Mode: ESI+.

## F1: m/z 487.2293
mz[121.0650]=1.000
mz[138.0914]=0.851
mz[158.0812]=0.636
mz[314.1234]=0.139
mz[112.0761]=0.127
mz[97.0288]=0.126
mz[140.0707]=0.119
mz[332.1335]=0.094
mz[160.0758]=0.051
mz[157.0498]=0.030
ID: By mass alone: 138.0914 C8H12NO+, 121.0650 C8H9O+, 112.0761 C6H10NO+, 97.0288 C5H5O2+. Candidate ion formulas, none certain: C22H35N2O10+ (score 0.40, explains 100%). RT 115 s.

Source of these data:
Source: Betula papyrifera
Instrument: Orbitrap Fusion
Sample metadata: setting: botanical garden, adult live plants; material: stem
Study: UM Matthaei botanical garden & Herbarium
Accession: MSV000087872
